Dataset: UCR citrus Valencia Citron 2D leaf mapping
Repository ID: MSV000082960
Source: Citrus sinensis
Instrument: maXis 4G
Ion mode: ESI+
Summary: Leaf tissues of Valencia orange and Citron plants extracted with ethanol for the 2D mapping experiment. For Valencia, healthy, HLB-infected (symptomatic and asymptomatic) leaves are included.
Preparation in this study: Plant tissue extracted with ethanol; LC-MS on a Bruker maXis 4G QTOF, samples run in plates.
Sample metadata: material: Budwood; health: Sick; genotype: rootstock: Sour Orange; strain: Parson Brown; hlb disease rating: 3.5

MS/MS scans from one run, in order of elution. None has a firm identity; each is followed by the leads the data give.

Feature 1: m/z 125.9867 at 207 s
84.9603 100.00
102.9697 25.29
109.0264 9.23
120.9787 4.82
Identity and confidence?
Reads as calcium adduct ion (CaC3H4NO2+). Confidence 0.65.

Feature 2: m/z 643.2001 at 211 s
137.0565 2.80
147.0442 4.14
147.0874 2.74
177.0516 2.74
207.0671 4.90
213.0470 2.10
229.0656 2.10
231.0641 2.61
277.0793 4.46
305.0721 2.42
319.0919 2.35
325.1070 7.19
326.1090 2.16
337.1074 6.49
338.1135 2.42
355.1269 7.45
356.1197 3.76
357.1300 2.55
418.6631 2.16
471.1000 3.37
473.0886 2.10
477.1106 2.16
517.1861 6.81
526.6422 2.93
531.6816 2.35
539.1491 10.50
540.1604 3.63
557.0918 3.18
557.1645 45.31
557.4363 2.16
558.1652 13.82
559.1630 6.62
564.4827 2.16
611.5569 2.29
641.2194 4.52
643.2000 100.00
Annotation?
[M+Na]+ of C30H36O14; probably COc1cc(C2Oc3c(OC)cc(C=CC(=O)OCC4OC(OC(C)(C)C(=O)O)C(O)C(O)C4O)cc3C2CO)ccc1O or a near isomer. Likely class: 2-arylbenzofuran flavonoids. Confidence 0.75.
Chance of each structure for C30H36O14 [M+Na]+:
  COc1cc(C2Oc3c(OC)cc(C=CC(=O)OCC4OC(OC(C)(C)C(=O)O)C(O)C(O)C4O)cc3C2CO)ccc1O, p=75%
  none of these, p=25%
Assigned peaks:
  137.0565 C6H10NaO2+
  147.0442 C9H7O2+
  177.0516 C8H10NaO3+
  229.0656 C17H9O+
  305.0721 C8H17O12+
  319.0919 C18H16NaO4+
  355.1269 C22H20NaO3+
  539.1491 C26H28NaO11+
  557.0918 C24H22NaO14+ loss of C6H14
  643.2000 precursor

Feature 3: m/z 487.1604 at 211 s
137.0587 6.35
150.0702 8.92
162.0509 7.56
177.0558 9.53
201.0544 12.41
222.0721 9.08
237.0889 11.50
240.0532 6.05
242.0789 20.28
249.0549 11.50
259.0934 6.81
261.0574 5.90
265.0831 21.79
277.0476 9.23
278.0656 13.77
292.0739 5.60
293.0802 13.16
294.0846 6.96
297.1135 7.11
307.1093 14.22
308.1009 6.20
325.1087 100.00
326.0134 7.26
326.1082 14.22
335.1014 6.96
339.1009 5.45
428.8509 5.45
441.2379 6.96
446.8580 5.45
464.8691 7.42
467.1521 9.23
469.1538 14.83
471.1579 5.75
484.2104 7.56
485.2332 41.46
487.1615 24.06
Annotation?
Ion formula probably C25H27O10+. Confidence 0.58.
Chance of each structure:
  CCc1cc2c(=O)c(-c3ccc4c(c3)OCO4)c(C)oc2cc1OC1OC(CO)C(O)C(O)C1O as [M+H]+, p=5%
  Malvidin 3-galactoside, C=Cc1cc(-c2[o+]c3cc(O)cc(O)c3cc2OC2OC(CO)C(O)C(O)C2O)cc(OC)c1C as [M]+, p=5%
  none of these, p=90%
Assigned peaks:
  137.0587 C8H9O2+
  177.0558 C10H9O3+
  201.0544 C12H9O3+
  237.0889 C16H13O2+
  249.0549 C16H9O3+
  277.0476 C17H9O4+
  293.0802 C18H13O4+
  297.1135 C18H17O4+
  307.1093 C23H15O+
  325.1087 C19H17O5+
  339.1009 C23H15O3+
  487.1615 precursor

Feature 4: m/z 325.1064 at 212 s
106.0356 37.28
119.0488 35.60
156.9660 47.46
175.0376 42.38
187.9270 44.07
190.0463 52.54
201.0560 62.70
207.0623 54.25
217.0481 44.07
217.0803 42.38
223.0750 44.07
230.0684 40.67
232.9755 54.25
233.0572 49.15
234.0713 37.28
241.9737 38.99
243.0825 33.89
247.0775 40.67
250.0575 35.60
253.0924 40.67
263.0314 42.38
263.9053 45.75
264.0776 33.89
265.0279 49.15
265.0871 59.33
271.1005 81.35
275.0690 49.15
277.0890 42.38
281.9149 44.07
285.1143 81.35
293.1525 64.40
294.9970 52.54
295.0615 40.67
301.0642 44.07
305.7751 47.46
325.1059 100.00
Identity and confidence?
Ion formula probably C19H17O5+. May be an in-source fragment. Some main peaks are unassigned, so the spectrum may be mixed.

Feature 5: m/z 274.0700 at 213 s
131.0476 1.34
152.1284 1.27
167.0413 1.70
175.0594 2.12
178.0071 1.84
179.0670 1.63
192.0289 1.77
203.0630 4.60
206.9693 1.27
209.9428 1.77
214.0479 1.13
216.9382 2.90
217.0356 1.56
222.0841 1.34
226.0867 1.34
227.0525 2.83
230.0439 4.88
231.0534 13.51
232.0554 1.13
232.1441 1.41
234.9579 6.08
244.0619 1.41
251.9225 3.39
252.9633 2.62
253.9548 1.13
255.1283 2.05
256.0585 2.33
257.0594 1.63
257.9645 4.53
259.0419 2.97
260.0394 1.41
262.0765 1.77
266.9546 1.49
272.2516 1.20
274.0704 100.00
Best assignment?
Ion formula probably C14H12NO5+. This scan alone may not settle the call.

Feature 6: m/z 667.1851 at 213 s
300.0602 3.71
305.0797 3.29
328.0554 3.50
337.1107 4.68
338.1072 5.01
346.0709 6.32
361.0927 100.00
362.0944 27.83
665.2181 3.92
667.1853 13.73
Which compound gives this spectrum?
Tentatively COc1cc(-c2cc(=O)c3c(O)c(OC)c(O)c(OC)c3o2)ccc1OC1OC(COC(=O)CC(C)(O)CC(=O)O)C(O)C(O)C1O or a related isomer (C30H34O17, [M+H]+). Likely class: Flavonoids. Confidence 0.52.
Chance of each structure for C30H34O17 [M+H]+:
  COc1cc(-c2cc(=O)c3c(O)c(OC)c(OC4OC(COC(=O)CC(C)(O)CC(=O)O)C(O)C(O)C4O)c(OC)c3o2)ccc1O, p=13%
  COc1cc(-c2cc(=O)c3c(O)c(OC)c(O)c(OC)c3o2)ccc1OC1OC(COC(=O)CC(C)(O)CC(=O)O)C(O)C(O)C1O, p=9%
  COc1cc(-c2cc(=O)c3c(O)c(OC)c(OC4OC(COC(=O)CC(C)(O)CC(=O)O)C(O)C(O)C4O)cc3o2)cc(OC)c1O (in silico), p=7%
  none of these, p=71%
Assigned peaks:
  337.1107 C13H21O10+
  361.0927 C18H17O8+
  667.1853 precursor

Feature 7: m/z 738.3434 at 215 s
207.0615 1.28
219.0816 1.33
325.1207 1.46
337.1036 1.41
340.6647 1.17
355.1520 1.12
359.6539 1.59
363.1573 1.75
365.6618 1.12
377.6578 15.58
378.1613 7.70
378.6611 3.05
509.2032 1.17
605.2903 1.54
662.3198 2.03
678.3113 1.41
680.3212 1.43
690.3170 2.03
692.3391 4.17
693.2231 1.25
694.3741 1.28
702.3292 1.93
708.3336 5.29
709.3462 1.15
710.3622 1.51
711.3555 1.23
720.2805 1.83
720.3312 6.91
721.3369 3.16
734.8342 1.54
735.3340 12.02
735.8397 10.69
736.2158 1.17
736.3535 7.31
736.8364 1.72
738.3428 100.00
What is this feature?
Mass differences fit H2O to 720.3312, CH2O to 708.3336, CH2O2 to 692.3391. Formula: undetermined. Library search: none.

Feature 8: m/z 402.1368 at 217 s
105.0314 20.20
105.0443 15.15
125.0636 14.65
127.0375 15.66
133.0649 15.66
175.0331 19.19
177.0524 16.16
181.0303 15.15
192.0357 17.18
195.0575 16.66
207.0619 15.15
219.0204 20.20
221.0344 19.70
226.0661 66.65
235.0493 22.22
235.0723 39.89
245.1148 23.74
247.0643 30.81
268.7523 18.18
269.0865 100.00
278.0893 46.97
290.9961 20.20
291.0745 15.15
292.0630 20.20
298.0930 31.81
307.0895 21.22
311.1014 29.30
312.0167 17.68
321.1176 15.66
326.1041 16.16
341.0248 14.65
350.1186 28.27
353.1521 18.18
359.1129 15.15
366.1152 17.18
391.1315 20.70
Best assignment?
Mass differences fit 2 H2O to 366.1152. Formula: undetermined. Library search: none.
